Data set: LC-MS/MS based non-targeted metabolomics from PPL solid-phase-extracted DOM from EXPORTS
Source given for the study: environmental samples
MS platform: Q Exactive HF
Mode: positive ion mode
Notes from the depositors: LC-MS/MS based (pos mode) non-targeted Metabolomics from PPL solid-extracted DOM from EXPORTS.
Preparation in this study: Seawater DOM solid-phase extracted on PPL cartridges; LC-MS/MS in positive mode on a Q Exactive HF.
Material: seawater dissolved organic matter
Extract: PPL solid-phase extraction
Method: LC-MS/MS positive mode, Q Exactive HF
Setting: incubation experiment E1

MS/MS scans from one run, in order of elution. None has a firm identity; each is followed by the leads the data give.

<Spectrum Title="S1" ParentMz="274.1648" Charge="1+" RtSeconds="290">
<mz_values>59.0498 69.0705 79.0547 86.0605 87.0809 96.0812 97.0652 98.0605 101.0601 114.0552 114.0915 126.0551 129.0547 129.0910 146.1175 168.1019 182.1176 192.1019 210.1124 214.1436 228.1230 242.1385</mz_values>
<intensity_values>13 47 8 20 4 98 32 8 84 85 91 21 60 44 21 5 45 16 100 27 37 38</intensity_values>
<annotation>"C3H7O+" "C5H9+" "C6H7+ (C7H17NO5 lost)" "C4H8NO+ (C9H16O4 lost)" "C5H11O+ (C8H13NO4 lost)" "C6H10N+ (C7H14O5 lost)" "C6H9O+ (C7H15NO4 lost)" "C5H8NO+ (C8H16O4 lost)" "C5H9O2+ (C8H15NO3 lost)" "C5H8NO2+ (C8H16O3 lost)" "C6H12NO+ (C7H12O4 lost)" "C6H8NO2+ (C7H16O3 lost)" "C6H9O3+ (C7H15NO2 lost)" "C7H13O2+ (C6H11NO3 lost)" "C7H16NO2+ (C6H8O3 lost)" "C9H14NO2+ (C4H10O3 lost)" "C10H16NO2+ (C3H8O3 lost)" "C11H14NO2+ (C2H10O3 lost)" "C11H16NO3+ (C2H8O2 lost)" "C11H20NO3+ (C2H4O2 lost)" "C11H18NO4+ (C2H6O lost)" "C12H20NO4+ (CH4O lost)"</annotation>
</Spectrum>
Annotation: [M+H]+ of C13H23NO5; a weak lead is 6-[(6-methoxy-6-oxohexyl)amino]-6-oxohexanoic acid, COC(=O)CCCCCNC(=O)CCCCC(=O)O or something close to it.
Structure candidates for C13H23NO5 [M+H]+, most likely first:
- COC(=O)CCCCCNC(=O)CCCC(=O)OC (in silico) 11%
- 6-[(6-methoxy-6-oxohexyl)amino]-6-oxohexanoic acid, COC(=O)CCCCCNC(=O)CCCCC(=O)O 4%
- other 85%

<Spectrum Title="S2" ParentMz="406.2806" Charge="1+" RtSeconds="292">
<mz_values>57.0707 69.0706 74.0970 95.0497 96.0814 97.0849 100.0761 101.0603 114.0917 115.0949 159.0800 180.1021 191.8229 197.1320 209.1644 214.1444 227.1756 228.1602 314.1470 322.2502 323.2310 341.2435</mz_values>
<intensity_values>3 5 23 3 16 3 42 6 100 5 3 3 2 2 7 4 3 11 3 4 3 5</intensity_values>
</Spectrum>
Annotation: Fragments with one fitting formula: 114.0917 C6H12NO+, 101.0603 C5H9O2+, 100.0761 C5H10NO+, 96.0814 C6H10N+, 74.0970 C4H12N+. Candidate ion formulas, none certain: C20H40NO7+ 0.33. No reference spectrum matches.

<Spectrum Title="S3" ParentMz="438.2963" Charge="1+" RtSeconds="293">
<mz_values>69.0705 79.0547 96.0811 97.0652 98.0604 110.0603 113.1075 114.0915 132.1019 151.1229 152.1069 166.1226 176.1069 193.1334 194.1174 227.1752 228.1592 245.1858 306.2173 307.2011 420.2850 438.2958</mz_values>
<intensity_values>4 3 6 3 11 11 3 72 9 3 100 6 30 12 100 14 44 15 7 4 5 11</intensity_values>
<annotation>"C5H9+" "" "C6H10N+" "" "C5H8NO+" "C6H8NO+" "" "C6H12NO+" "C6H14NO2+" "" "C9H14NO+" "C10H16NO+" "C11H14NO+" "C11H17N2O+" "C11H16NO2+" "C12H23N2O2+" "C12H22NO3+" "C12H25N2O3+ (C11H15NO2 lost)" "" "" "" "precursor"</annotation>
</Spectrum>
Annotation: C23H40N3O5+; most likely C23H39N3O5 as [M+H]+. No structure assigned.

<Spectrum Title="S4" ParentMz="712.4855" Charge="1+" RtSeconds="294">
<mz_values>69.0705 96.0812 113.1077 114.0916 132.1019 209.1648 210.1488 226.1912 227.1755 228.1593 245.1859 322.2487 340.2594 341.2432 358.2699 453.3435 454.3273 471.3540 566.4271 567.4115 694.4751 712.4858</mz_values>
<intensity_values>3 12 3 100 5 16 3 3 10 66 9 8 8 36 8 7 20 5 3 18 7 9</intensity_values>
<annotation>"" "C6H10N+" "" "C6H12NO+" "C6H14NO2+ (*NCCCCCC(=O)O)" "C12H21N2O+" "" "" "C12H23N2O2+" "C12H22NO3+ (*CCCCCC(=O)NCCCCCC(=O)O)" "C12H25N2O3+ (*NCCCCCC(=O)NCCCCCC(=O)O)" "" "C18H34N3O3+" "C16H31N5O3+•" "C18H36N3O4+ (*NCCCCCC(=O)NCCCCCC(=O)NCCCCCC(=O)O)" "" "" "C24H47N4O5+ (*NCCCCCC(=O)NCCCCCC(=O)NCCCCCC(=O)NCCCCCC(=O)O)" "" "C30H55N4O6+ (C6H11NO3 lost)" "C36H64N5O8+ (H2O lost)" "precursor"</annotation>
</Spectrum>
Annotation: Likely O=C(O)CCCCCNC(=O)CCCCCNC(=O)CCCCCNC(=O)CCCCCNC(=O)CCCCCNC(=O)CCCCC(=O)O (C36H65N5O9, [M+H]+).
Structure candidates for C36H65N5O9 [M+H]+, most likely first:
- O=C(O)CCCCCNC(=O)CCCCCNC(=O)CCCCCNC(=O)CCCCCNC(=O)CCCCCNC(=O)CCCCC(=O)O 71%
- other 29%

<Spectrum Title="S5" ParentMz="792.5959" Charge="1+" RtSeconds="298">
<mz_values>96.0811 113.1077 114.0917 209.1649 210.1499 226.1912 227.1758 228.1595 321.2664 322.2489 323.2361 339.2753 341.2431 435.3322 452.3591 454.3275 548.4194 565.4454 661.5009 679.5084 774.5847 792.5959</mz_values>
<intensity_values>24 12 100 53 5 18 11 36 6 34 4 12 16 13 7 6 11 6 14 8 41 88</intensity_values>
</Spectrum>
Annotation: Fragments with one fitting formula: 114.0917 C6H12NO+, 113.1077 C6H13N2+, 96.0811 C6H10N+. No formula scored well. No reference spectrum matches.

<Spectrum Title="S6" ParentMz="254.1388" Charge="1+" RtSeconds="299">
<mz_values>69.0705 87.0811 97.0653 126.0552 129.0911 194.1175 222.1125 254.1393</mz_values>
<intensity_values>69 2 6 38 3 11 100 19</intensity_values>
<annotation>"C5H9+ (C8H11NO4 lost)" "" "C6H9O+ (C7H11NO3 lost)" "C6H8NO2+ (C7H12O2 lost)" "" "C11H16NO2+ (C2H4O2 lost)" "C12H16NO3+ (CH4O lost)" "precursor"</annotation>
</Spectrum>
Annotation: Ion formula probably C13H20NO4+.
Structure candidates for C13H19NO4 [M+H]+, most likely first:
- methyl 6-(3,4-dimethyl-2,5-dioxopyrrol-1-yl)hexanoate, COC(=O)CCCCCN1C(=O)C(C)=C(C)C1=O 15%
- other 85%

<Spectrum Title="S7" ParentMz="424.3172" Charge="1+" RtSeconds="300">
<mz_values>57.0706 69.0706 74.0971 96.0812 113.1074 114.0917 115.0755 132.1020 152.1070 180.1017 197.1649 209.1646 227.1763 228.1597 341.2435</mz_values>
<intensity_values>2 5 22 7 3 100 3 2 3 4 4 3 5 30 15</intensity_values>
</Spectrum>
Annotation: Candidate ion formulas, none certain: C23H42N3O4+ 0.70. If right, neutral C23H41N3O4, [M+H]+. If C23H42N3O4+: fragments: 341.2435 C18H33N2O4+, 228.1597 C12H22NO3+, 227.1763 C12H23N2O2+, 197.1649 C11H21N2O+, 114.0917 C6H12NO+, 96.0812 C6H10N+, 74.0971 C4H12N+, 69.0706 C5H9+. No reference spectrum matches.

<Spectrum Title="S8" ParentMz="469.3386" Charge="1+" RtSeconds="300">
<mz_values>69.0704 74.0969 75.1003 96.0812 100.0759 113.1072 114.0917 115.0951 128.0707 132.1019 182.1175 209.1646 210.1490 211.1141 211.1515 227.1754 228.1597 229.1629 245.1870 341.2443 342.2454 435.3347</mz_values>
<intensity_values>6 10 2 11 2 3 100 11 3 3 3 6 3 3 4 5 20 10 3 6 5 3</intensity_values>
<annotation>"C5H9+" "C4H12N+" "" "C6H10N+" "" "" "C6H12NO+" "" "" "" "" "C12H21N2O+" "" "" "" "C12H23N2O2+" "C12H22NO3+" "" "" "C18H33N2O4+ (C6H12N2O lost)" "" ""</annotation>
</Spectrum>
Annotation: Ion formula probably C24H45N4O5+. Another ion of the same compound would help confirm this.

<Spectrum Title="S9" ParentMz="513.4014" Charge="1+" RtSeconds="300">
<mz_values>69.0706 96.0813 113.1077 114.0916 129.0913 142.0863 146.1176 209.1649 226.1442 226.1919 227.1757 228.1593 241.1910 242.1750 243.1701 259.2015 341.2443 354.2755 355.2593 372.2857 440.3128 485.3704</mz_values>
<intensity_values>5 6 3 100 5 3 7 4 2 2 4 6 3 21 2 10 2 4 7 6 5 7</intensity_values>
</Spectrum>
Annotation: Fragments with one fitting formula: 146.1176 C7H16NO2+, 114.0916 C6H12NO+, 96.0813 C6H10N+. Candidate ion formulas, none certain: C27H53N4O5+ 0.26. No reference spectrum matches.

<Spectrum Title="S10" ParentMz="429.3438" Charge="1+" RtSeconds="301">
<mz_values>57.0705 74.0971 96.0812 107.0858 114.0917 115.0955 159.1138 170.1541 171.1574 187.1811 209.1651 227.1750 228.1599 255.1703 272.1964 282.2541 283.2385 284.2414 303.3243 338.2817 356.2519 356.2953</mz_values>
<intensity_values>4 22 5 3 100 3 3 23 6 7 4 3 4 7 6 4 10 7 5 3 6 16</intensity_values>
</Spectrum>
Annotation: Fragments with one fitting formula: 170.1541 C10H20NO+, 114.0917 C6H12NO+, 96.0812 C6H10N+, 74.0971 C4H12N+. Candidate ion formulas, none certain: C22H45N4O4+ 0.25. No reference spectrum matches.

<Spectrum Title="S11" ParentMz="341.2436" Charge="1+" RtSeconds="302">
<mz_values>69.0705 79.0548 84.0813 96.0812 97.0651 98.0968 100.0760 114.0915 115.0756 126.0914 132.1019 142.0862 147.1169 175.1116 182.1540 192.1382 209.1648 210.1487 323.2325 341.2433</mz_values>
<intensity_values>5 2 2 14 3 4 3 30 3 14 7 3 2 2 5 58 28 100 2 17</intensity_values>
<annotation>"C5H9+" "" "" "C6H10N+" "" "" "" "C6H12NO+" "" "C7H12NO+" "C6H14NO2+" "" "" "" "C11H20NO+ (C7H13NO3 lost)" "C12H18NO+ (C6H15NO3 lost)" "C12H21N2O+ (C6H12O3 lost)" "C12H20NO2+ (C6H13NO2 lost)" "" "precursor"</annotation>
</Spectrum>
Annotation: C18H33N2O4+; most likely C18H32N2O4 as [M+H]+. No structure assigned.

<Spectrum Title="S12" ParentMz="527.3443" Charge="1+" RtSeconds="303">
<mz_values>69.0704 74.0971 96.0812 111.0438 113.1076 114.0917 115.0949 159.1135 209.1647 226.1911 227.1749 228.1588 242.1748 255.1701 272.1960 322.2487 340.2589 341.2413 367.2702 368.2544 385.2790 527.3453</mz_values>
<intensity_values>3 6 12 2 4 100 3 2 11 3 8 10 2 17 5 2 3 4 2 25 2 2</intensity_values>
<annotation>"" "C4H12N+" "C6H10N+" "" "" "C6H12NO+" "" "" "C12H21N2O+" "" "" "" "" "C13H23N2O3+" "" "" "" "C13H33N4O6+ (C13H14O lost)" "" "C19H34N3O4+ (C7H13NO3 lost)" "" "precursor"</annotation>
</Spectrum>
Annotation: Ion formula probably C26H47N4O7+. Another ion of the same compound would help confirm this.

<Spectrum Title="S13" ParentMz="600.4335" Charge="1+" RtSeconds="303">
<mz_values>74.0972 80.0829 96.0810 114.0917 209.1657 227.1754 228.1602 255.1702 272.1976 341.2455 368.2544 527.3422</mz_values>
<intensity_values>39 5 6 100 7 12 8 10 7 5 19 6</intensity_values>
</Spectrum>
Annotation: Fragments with one fitting formula: 114.0917 C6H12NO+, 96.0810 C6H10N+. No formula scored well. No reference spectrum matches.

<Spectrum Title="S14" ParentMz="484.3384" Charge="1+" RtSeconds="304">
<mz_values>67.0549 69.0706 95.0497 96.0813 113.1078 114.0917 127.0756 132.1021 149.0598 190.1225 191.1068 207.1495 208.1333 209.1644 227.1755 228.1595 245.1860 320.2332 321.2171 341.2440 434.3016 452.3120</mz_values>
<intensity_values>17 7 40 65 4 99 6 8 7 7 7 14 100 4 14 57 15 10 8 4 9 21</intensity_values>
<annotation>"C5H7+" "C5H9+" "C6H7O+" "C6H10N+" "" "C6H12NO+" "C7H11O2+" "C6H14NO2+" "C9H9O2+" "C12H16NO+" "C12H15O2+" "C12H19N2O+" "C12H18NO2+" "C12H21N2O+" "C12H23N2O2+" "C12H22NO3+" "C12H25N2O3+" "C18H30N3O2+ (C7H16O4 lost)" "C18H29N2O3+ (C7H17NO3 lost)" "" "C24H40N3O4+ (CH6O2 lost)" "C24H42N3O5+ (CH4O lost)"</annotation>
</Spectrum>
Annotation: C25H46N3O6+; most likely C25H45N3O6 as [M+H]+. No structure assigned.

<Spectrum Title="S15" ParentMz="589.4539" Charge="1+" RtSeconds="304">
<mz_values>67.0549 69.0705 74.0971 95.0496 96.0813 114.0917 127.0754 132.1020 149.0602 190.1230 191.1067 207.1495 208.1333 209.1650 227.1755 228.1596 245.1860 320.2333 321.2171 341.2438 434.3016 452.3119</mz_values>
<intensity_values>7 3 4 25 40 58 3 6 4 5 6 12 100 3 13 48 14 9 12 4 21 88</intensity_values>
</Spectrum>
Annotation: Fragments with one fitting formula: 132.1020 C6H14NO2+, 114.0917 C6H12NO+, 96.0813 C6H10N+, 95.0496 C6H7O+. No formula scored well. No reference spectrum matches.

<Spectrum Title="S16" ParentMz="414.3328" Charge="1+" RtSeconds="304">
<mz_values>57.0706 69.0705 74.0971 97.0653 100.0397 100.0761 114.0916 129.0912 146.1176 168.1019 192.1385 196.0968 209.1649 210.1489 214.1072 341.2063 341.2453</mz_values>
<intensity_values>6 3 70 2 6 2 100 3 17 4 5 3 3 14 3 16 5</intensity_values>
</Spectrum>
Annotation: Candidate ion formulas, none certain: C22H44N3O4+ 0.55. If right, neutral C22H43N3O4, [M+H]+. If C22H44N3O4+: fragments: 341.2453 C18H33N2O4+, 210.1489 C12H20NO2+, 192.1385 C12H18NO+, 168.1019 C9H14NO2+, 146.1176 C7H16NO2+, 114.0916 C6H12NO+, 100.0397 C4H6NO2+, 74.0971 C4H12N+, 57.0706 C4H9+. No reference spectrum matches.

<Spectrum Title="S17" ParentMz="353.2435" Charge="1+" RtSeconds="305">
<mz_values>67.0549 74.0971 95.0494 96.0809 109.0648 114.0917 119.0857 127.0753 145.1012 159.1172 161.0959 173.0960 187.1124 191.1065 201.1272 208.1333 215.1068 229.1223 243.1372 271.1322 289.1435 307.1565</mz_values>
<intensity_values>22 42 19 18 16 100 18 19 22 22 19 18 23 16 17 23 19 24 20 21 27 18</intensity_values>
<annotation>"C5H7+" "C4H12N+" "C6H7O+" "C6H10N+" "C7H9O+" "C6H12NO+" "C9H11+" "C7H11O2+" "C11H13+" "C12H15+ (C7H18N2O4 lost)" "C11H13O+ (C8H20N2O3 lost)" "C12H13O+ (C7H20N2O3 lost)" "C13H15O+ (C6H18N2O3 lost)" "C12H15O2+ (C7H18N2O2 lost)" "" "C12H18NO2+ (C7H15NO2 lost)" "" "" "" "" "" ""</annotation>
</Spectrum>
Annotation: Ion formula probably C19H33N2O4+. Another ion of the same compound would help confirm this.

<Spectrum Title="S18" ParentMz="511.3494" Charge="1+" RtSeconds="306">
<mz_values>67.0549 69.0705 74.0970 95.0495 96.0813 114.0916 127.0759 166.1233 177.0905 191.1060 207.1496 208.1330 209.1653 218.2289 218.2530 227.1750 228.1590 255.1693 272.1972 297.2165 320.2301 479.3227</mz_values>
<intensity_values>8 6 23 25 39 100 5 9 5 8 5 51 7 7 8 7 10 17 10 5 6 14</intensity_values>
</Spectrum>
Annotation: Fragments with one fitting formula: 166.1233 C10H16NO+, 127.0759 C7H11O2+, 114.0916 C6H12NO+, 96.0813 C6H10N+, 95.0495 C6H7O+, 74.0970 C4H12N+, 69.0705 C5H9+, 67.0549 C5H7+. No formula scored well. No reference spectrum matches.

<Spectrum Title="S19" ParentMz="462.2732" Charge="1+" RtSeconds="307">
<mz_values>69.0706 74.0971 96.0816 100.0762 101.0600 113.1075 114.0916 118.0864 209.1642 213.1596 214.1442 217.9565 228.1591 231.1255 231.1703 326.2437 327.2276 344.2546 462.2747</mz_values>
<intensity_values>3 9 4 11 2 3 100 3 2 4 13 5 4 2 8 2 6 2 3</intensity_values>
<annotation>"" "C4H12N+" "" "C5H10NO+" "" "" "C6H12NO+" "" "" "" "C11H20NO3+" "" "C12H22NO3+" "" "C11H23N2O3+" "" "" "" "precursor"</annotation>
</Spectrum>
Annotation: Ion formula probably C23H41KN3O4+. Another ion of the same compound would help confirm this.

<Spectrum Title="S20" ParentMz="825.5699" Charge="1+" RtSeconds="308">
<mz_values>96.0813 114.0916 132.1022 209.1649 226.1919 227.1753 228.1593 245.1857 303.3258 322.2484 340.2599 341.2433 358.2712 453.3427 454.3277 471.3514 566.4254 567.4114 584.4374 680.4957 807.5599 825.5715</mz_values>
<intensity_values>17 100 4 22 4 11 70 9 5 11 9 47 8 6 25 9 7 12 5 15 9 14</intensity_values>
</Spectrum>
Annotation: Fragments with one fitting formula: 114.0916 C6H12NO+, 96.0813 C6H10N+. No formula scored well. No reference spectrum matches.

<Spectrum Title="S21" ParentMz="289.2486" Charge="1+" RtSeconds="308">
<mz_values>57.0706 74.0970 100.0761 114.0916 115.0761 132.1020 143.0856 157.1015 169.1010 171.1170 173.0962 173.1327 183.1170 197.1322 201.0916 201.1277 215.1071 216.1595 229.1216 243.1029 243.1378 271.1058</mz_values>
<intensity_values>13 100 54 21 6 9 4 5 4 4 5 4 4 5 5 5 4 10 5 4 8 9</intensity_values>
<annotation>"C4H9+" "C4H12N+" "C5H10NO+ (C10H23NO2 lost)" "C6H12NO+ (C9H21NO2 lost)" "C6H11O2+ (C9H22N2O lost)" "C6H14NO2+ (C9H19NO lost)" "C11H11+ (C4H22N2O3 lost)" "C12H13+ (C3H20N2O3 lost)" "" "" "" "" "" "" "" "" "" "C11H22NO3+ (C4H11N lost)" "" "" "" ""</annotation>
</Spectrum>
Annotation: Ion formula probably C15H33N2O3+.

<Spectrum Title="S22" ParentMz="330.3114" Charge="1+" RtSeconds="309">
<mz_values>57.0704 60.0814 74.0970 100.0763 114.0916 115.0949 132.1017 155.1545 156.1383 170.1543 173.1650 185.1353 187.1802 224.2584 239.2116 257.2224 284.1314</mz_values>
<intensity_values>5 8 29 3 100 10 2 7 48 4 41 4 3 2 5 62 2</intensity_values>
<annotation>"C4H9+" "C3H10N+" "C4H12N+" "" "C6H12NO+" "" "" "C9H19N2+ (C9H21NO2 lost)" "C9H18NO+ (C9H22N2O lost)" "" "C9H21N2O+ (C9H19NO lost)" "" "" "" "" "C14H29N2O2+ (C4H11N lost)" ""</annotation>
</Spectrum>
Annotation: Ion formula probably C18H40N3O2+.
